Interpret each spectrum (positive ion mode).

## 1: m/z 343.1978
70.066 211 C4H8N+
84.045 65 C4H6NO+
86.097 276 C5H12N+
102.056 54 C4H8NO2+
105.034 209 C7H5O+
116.070 281 C5H10NO2+
125.070 54 C6H9N2O+
138.091 127 C8H12NO+
141.102 129 C7H13N2O+
155.081 72 C7H11N2O2+
155.118 87 C8H15N2O+
163.075 127 C10H11O2+
171.076 297 C7H11N2O3+
183.113 350 C9H15N2O2+
195.076 161 C9H11N2O3+
196.061 999 C9H10NO4+
197.064 128
199.108 152 C9H15N2O3+
200.140 73 C9H18N3O2+
201.124 82 C9H17N2O3+
211.106 102
213.087 251 C9H13N2O4+
215.138 232 C10H19N2O3+
227.103 75 C10H15N2O4+
228.134 55 C10H18N3O3+
229.118 102 C10H17N2O4+
230.113 89 C9H16N3O4+
281.150 65 C14H21N2O4+
Call: [M+H]+ of C15H26N4O5; a weak lead is Leu-Asn-Pro, CC(C)CC(N)C(=O)NC(CC(N)=O)C(=O)N1CCCC1C(=O)O or something close to it. Observed at 45 s.
Possible structures for C15H26N4O5 [M+H]+ (probability): Leu-Asn-Pro, CC(C)CC(N)C(=O)NC(CC(N)=O)C(=O)N1CCCC1C(=O)O (16%); Ile-Asn-Pro, CCC(C)C(N)C(=O)NC(CC(N)=O)C(=O)N1CCCC1C(=O)O (7%); none of these (77%)

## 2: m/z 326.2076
70.066 245
86.097 110 C5H12N+
98.061 48 C5H8NO+
116.071 288 C5H10NO2+
140.071 39
183.149 70 C10H19N2O+
211.145 36
213.123 999 C10H17N2O3+
214.127 77
Call: [M+H]+ of C16H27N3O4; a weak lead is Ile-Pro-Pro, CCC(C)C(N)C(=O)N1CCCC1C(=O)N1CCCC1C(=O)O or something close to it. Observed at 46 s.
Possible structures for C16H27N3O4 [M+H]+ (probability): Ile-Pro-Pro, CCC(C)C(N)C(=O)N1CCCC1C(=O)N1CCCC1C(=O)O (34%); Leu-Pro-Pro, CC(C)CC(N)C(=O)N1CCCC1C(=O)N1CCCC1C(=O)O (30%); none of these (36%)

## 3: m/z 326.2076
70.066 303
86.097 129 C5H12N+
98.060 64 C5H8NO+
116.071 346 C5H10NO2+
126.055 24
140.070 72 C7H10NO2+
183.149 70 C10H19N2O+
211.144 36
213.123 999 C10H17N2O3+
214.127 80
Call: [M+H]+ of C16H27N3O4; a weak lead is Ile-Pro-Pro, CCC(C)C(N)C(=O)N1CCCC1C(=O)N1CCCC1C(=O)O or something close to it. Observed at 48 s.
Possible structures for C16H27N3O4 [M+H]+ (probability): Ile-Pro-Pro, CCC(C)C(N)C(=O)N1CCCC1C(=O)N1CCCC1C(=O)O (34%); Leu-Pro-Pro, CC(C)CC(N)C(=O)N1CCCC1C(=O)N1CCCC1C(=O)O (30%); none of these (36%)

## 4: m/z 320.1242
70.066 52
84.045 77 C4H6NO+
84.082 31
86.097 65 C5H12N+
102.055 76 C4H8NO2+
110.071 132 C5H8N3+
115.052 41
116.071 32
117.058 57
129.104 30
130.065 225 C9H8N+
132.081 453 C9H10N+
133.084 31
141.066 99 C6H9N2O2+
142.064 90 C10H8N+
144.081 410 C10H10N+
145.084 32
156.076 35
159.091 999 C10H11N2+
160.095 78
170.060 221 C11H8NO+
171.063 22
187.086 22
227.114 25
244.161 24
261.082 46
297.156 34
303.098 78 C15H15N2O5+
Call: [M+H]+ of C15H17N3O5; probably Tryptophyl-Aspartate, NC(Cc1c[nH]c2ccccc12)C(=O)NC(CC(=O)O)C(=O)O or a near isomer. Observed at 48 s.
Possible structures for C15H17N3O5 [M+H]+ (probability): Tryptophyl-Aspartate, NC(Cc1c[nH]c2ccccc12)C(=O)NC(CC(=O)O)C(=O)O (74%); none of these (26%)

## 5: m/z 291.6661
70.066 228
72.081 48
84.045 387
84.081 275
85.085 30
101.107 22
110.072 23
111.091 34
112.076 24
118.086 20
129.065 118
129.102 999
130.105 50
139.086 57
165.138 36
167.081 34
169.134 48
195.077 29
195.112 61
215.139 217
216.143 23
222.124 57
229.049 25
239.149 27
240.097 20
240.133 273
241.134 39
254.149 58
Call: Small ions: 84.081 C5H10N+. No formula scored well. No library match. Observed at 51 s.

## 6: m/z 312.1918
70.066 699 C4H8N+
71.070 28
72.082 53
91.055 27
100.077 20
105.034 62 C7H5O+
116.071 342 C5H10NO2+
120.080 37
130.065 22
132.081 37
145.071 21
149.060 87 C9H9O2+
169.133 999 C9H17N2O+
170.136 81
197.128 137 C10H17N2O2+
213.122 226 C10H17N2O3+
215.138 53 C10H19N2O3+
248.127 51
276.121 29
Call: [M+H]+ of C15H25N3O4; a weak lead is Val-pro-pro, CC(C)C(N)C(=O)N1CCCC1C(=O)N1CCCC1C(=O)O or something close to it. Observed at 58 s.
Possible structures for C15H25N3O4 [M+H]+ (probability): Val-pro-pro, CC(C)C(N)C(=O)N1CCCC1C(=O)N1CCCC1C(=O)O (56%); none of these (44%)

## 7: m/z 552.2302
70.066 62
136.076 720 C8H10NO+
137.079 76
159.076 104 C6H11N2O3+
187.071 65 C7H11N2O4+
203.102 999 C8H15N2O4+
204.105 109
213.123 31
233.128 22
307.165 59 C16H23N2O4+
366.165 41 C17H24N3O6+
Call: [M+H]+ of C24H33N5O10; a weak lead is CC(NC(=O)C(N)CC(=O)O)C(=O)NC(Cc1ccc(O)cc1)C(=O)N1CCCC1C(=O)NC(CO)C(=O)O or something close to it. Observed at 60 s.
Possible structures for C24H33N5O10 [M+H]+ (probability): CC(NC(=O)C(N)CC(=O)O)C(=O)NC(Cc1ccc(O)cc1)C(=O)N1CCCC1C(=O)NC(CO)C(=O)O (24%); NCC(=O)NC(CCC(=O)O)C(=O)NC(Cc1ccc(O)cc1)C(=O)N1CCCC1C(=O)NC(CO)C(=O)O (in silico) (3%); none of these (73%)

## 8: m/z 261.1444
69.071 63
70.066 118 C4H8N+
84.046 885
84.081 45 C5H10N+
86.097 999 C5H12N+
87.099 48
98.062 43
101.060 40
102.057 71
110.073 92
120.080 53 C8H10N+
129.100 42
130.050 256 C5H8NO3+
132.101 88
167.084 92
170.117 126 C9H16NO2+
197.129 43 C10H17N2O2+
198.111 211
199.112 78
244.118 87 C11H18NO5+
Call: [M+H]+ of C11H20N2O5; a weak lead is gamma-Glutamylleucine, CC(C)CC(NC(=O)CCC(N)C(=O)O)C(=O)O or something close to it. Observed at 61 s.
Possible structures for C11H20N2O5 [M+H]+ (probability): gamma-Glutamylleucine, CC(C)CC(NC(=O)CCC(N)C(=O)O)C(=O)O (56%); gamma-Glu-Ile, CCC(C)C(NC(=O)CCC(N)C(=O)O)C(=O)O (15%); 2-[[(4S)-4-amino-4-carboxybutanoyl]amino]hexanoic acid, CCCCC(NC(=O)CCC(N)C(=O)O)C(=O)O (8%); none of these (21%)

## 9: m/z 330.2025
70.066 238 C4H8N+
86.097 149 C5H12N+
103.054 42 C8H7+
105.034 89 C7H5O+
105.070 54 C8H9+
116.071 79 C5H10NO2+
119.073 44
120.081 118 C8H10N+
130.065 67 C9H8N+
132.081 56 C9H10N+
134.097 29
144.080 56 C10H10N+
149.060 236 C9H9O2+
162.090 151 C10H12NO+
166.085 55 C9H12NO2+
179.033 55 C9H7O4+
183.148 40
187.107 36
192.102 34
199.107 55
204.102 39
208.097 40
217.118 999 C9H17N2O4+
218.121 84
222.112 74 C12H16NO3+
250.105 30
264.122 47
282.132 103
Call: [M+H]+ of C15H27N3O5; a weak lead is Ile-Pro-Thr, CCC(C)C(N)C(=O)N1CCCC1C(=O)NC(C(=O)O)C(C)O or something close to it. Observed at 62 s.
Possible structures for C15H27N3O5 [M+H]+ (probability): Ile-Pro-Thr, CCC(C)C(N)C(=O)N1CCCC1C(=O)NC(C(=O)O)C(C)O (17%); Leu-Pro-Thr, CC(C)CC(N)C(=O)N1CCCC1C(=O)NC(C(=O)O)C(C)O (4%); none of these (79%)

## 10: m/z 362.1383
70.066 71 C4H8N+
98.024 31
104.053 144 C4H10NS+
105.034 179 C7H5O+
111.058 39
116.071 515 C5H10NO2+
117.075 26
126.055 80 C6H8NO2+
146.061 37
153.066 178 C7H9N2O2+
154.050 47 C7H8NO3+
159.059 122 C6H11N2OS+
160.064 21
163.075 161 C10H11O2+
171.076 999 C7H11N2O3+
172.079 59
174.058 49 C7H12NO2S+
188.070 55 C11H10NO2+
219.080 375 C8H15N2O3S+
220.084 31
Call: [M+H]+ of C14H23N3O6S; a weak lead is Asp-Met-Pro, CSCCC(NC(=O)C(N)CC(=O)O)C(=O)N1CCCC1C(=O)O or something close to it. Likely class: Carboxylic acids and derivatives. Observed at 64 s.
Possible structures for C14H23N3O6S [M+H]+ (probability): Asp-Met-Pro, CSCCC(NC(=O)C(N)CC(=O)O)C(=O)N1CCCC1C(=O)O (68%); none of these (32%)

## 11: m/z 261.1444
70.066 78 C4H8N+
84.045 999 C4H6NO+
84.084 51
85.049 50
86.097 495 C5H12N+
98.976 186
102.055 46 C4H8NO2+
104.052 112
110.071 48
114.055 94 C5H8NO2+
116.985 69
120.082 61 C8H10N+
130.049 230 C5H8NO3+
132.102 111 C6H14NO2+
133.033 82
142.049 177 C6H8NO3+
144.082 50
146.061 63 C9H8NO+
150.057 77
152.108 67 C9H14NO+
159.090 85
167.083 140
169.084 127
170.118 59 C9H16NO2+
188.070 48
198.111 243
213.088 60 C9H13N2O4+
244.120 120
Call: [M+H]+ of C11H20N2O5; a weak lead is gamma-Glutamylleucine, CC(C)CC(NC(=O)CCC(N)C(=O)O)C(=O)O or something close to it. This scan alone may not settle the call. Observed at 67 s.
Possible structures for C11H20N2O5 [M+H]+ (probability): gamma-Glutamylleucine, CC(C)CC(NC(=O)CCC(N)C(=O)O)C(=O)O (53%); gamma-Glu-Ile, CCC(C)C(NC(=O)CCC(N)C(=O)O)C(=O)O (13%); 2-[[(4S)-4-amino-4-carboxybutanoyl]amino]hexanoic acid, CCCCC(NC(=O)CCC(N)C(=O)O)C(=O)O (7%); none of these (27%)

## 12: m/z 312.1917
70.066 627
71.070 29
72.082 386 C4H10N+
84.044 48 C4H6NO+
84.081 31
86.095 29
98.061 35
105.034 335 C7H5O+
110.071 28
116.071 997 C5H10NO2+
117.076 45
126.056 38
136.074 37
149.059 557 C9H9O2+
150.063 30
156.079 38
169.133 812 C9H17N2O+
170.138 48
171.148 266 C9H19N2O+
174.045 29
197.128 71 C10H17N2O2+
213.123 999 C10H17N2O3+
214.126 64
215.137 85
312.193 30 precursor
Call: [M+H]+ of C15H25N3O4; a weak lead is Val-pro-pro, CC(C)C(N)C(=O)N1CCCC1C(=O)N1CCCC1C(=O)O or something close to it. Observed at 72 s.
Possible structures for C15H25N3O4 [M+H]+ (probability): Val-pro-pro, CC(C)C(N)C(=O)N1CCCC1C(=O)N1CCCC1C(=O)O (57%); none of these (43%)

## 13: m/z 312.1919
70.066 898 C4H8N+
72.081 352 C4H10N+
84.081 47 C5H10N+
105.034 249 C7H5O+
116.071 999 C5H10NO2+
120.081 59 C8H10N+
136.076 38
149.059 632 C9H9O2+
156.076 52 C6H10N3O2+
169.133 757 C9H17N2O+
170.137 36
171.149 415 C9H19N2O+
197.128 116 C10H17N2O2+
213.123 619 C10H17N2O3+
214.129 48
215.138 70
Call: [M+H]+ of C15H25N3O4; a weak lead is Val-pro-pro, CC(C)C(N)C(=O)N1CCCC1C(=O)N1CCCC1C(=O)O or something close to it. Observed at 73 s.
Possible structures for C15H25N3O4 [M+H]+ (probability): Val-pro-pro, CC(C)C(N)C(=O)N1CCCC1C(=O)N1CCCC1C(=O)O (57%); none of these (43%)

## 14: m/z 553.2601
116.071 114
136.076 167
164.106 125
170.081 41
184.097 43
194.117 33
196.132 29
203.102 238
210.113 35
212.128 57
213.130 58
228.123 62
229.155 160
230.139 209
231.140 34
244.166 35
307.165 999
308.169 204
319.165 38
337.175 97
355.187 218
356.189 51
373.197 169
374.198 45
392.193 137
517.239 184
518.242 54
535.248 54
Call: Neutral losses: 2 H2O to 517.239, C6H12O6 to 373.197, C12H20O10 to 229.155. Small ions: 136.076 C8H10NO+, 116.071 C5H10NO2+. No formula scored well. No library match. Observed at 77 s.

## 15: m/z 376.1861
70.066 365
72.082 84
86.097 122 C5H12N+
91.056 24
102.056 23
116.071 409 C5H10NO2+
119.049 54 C8H7O+
136.076 888 C8H10NO+
137.079 76
138.084 22
143.118 340 C7H15N2O+
144.120 56
149.058 24
164.070 20
167.082 95 C8H11N2O2+
171.112 69
181.099 24
185.092 49 C8H13N2O3+
205.120 31
233.094 28
233.128 999 C13H17N2O2+
234.131 124
261.122 92
262.111 25
279.133 227 C14H19N2O4+
280.134 20
Call: [M+H]+ of C19H25N3O5; a weak lead is Pro-Tyr-Pro, O=C(NC(Cc1ccc(O)cc1)C(=O)N1CCCC1C(=O)O)C1CCCN1 or something close to it. Observed at 77 s.
Possible structures for C19H25N3O5 [M+H]+ (probability): Pro-Tyr-Pro, O=C(NC(Cc1ccc(O)cc1)C(=O)N1CCCC1C(=O)O)C1CCCN1 (60%); Tyr-Pro-Pro, NC(Cc1ccc(O)cc1)C(=O)N1CCCC1C(=O)N1CCCC1C(=O)O (8%); none of these (32%)

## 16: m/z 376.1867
70.066 345
72.082 25
86.097 55 C5H12N+
116.071 395 C5H10NO2+
117.074 21
119.049 41 C8H7O+
136.076 922 C8H10NO+
137.079 74
143.118 162 C7H15N2O+
144.120 23
164.071 31
167.082 29
171.112 44 C8H15N2O2+
185.091 24
233.128 999 C13H17N2O2+
234.130 124
261.124 75 C14H17N2O3+
262.110 27
279.134 173 C14H19N2O4+
Call: [M+H]+ of C19H25N3O5; a weak lead is Pro-Tyr-Pro, O=C(NC(Cc1ccc(O)cc1)C(=O)N1CCCC1C(=O)O)C1CCCN1 or something close to it. Observed at 78 s.
Possible structures for C19H25N3O5 [M+H]+ (probability): Pro-Tyr-Pro, O=C(NC(Cc1ccc(O)cc1)C(=O)N1CCCC1C(=O)O)C1CCCN1 (62%); Tyr-Pro-Pro, NC(Cc1ccc(O)cc1)C(=O)N1CCCC1C(=O)N1CCCC1C(=O)O (8%); none of these (30%)

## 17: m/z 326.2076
70.066 241 C4H8N+
86.097 112 C5H12N+
98.061 34
116.071 273 C5H10NO2+
117.075 20
126.055 33
171.112 28
183.151 59
211.143 24
213.123 999 C10H17N2O3+
214.127 39
229.155 52 C11H21N2O3+
Call: [M+H]+ of C16H27N3O4; a weak lead is Ile-Pro-Pro, CCC(C)C(N)C(=O)N1CCCC1C(=O)N1CCCC1C(=O)O or something close to it. Observed at 80 s.
Possible structures for C16H27N3O4 [M+H]+ (probability): Ile-Pro-Pro, CCC(C)C(N)C(=O)N1CCCC1C(=O)N1CCCC1C(=O)O (34%); Leu-Pro-Pro, CC(C)CC(N)C(=O)N1CCCC1C(=O)N1CCCC1C(=O)O (30%); none of these (36%)

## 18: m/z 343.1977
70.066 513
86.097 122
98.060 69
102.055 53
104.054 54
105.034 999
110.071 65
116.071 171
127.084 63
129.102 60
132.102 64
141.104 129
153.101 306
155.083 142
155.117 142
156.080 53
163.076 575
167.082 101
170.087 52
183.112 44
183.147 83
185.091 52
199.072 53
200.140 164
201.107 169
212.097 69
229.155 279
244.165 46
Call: Small ions: 155.117 C8H15N2O+, 132.102 C6H14NO2+, 129.102 C6H13N2O+, 116.071 C5H10NO2+, 110.071 C5H8N3+, 102.055 C4H8NO2+, 98.060 C5H8NO+. No formula scored well. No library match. Observed at 85 s.

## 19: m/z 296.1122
70.067 45
91.055 78 C7H7+
110.072 56
119.073 205 C8H9N+•
120.080 193 C8H10N+
129.069 48
130.065 545 C9H8N+
131.084 48
132.080 122 C9H10N+
133.065 63 C9H9O+
144.082 60
155.117 62
158.058 53
160.076 62 C10H10NO+
162.091 268 C10H12NO+
166.087 47 C9H12NO2+
168.082 78 C12H10N+
170.095 83
176.070 92 C10H10NO2+
186.090 150
188.107 84 C12H14NO+
204.100 77
206.118 50 C12H16NO2+
208.055 46
222.112 108 C12H16NO3+
229.154 45
250.106 999 C13H16NO4+
251.110 168
Call: Ion C14H18NO6+, likely [M+H]+ of C14H17NO6; structure open. Observed at 87 s.
Possible structures for C14H17NO6 [M+H]+ (probability): 2-[[(1R)-1-carboxy-2-phenylethyl]amino]pentanedioic acid, O=C(O)CCC(NC(Cc1ccccc1)C(=O)O)C(=O)O (11%); none of these (89%)

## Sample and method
Species: Homo sapiens
Mass spectrometer: maXis
Preparation in this study: Stool swabs extracted in 1:9 water:ethanol overnight at -20 C; milk extracted with methanol (1:4), resuspended in 1:1 methanol:water. C18 UHPLC, Bruker maXis HD qToF, positive mode MS/MS.
Sample metadata: material: milk feed; method: C18 RP-UHPLC, positive mode, Bruker maXis; clinical group: preterm infant
Project: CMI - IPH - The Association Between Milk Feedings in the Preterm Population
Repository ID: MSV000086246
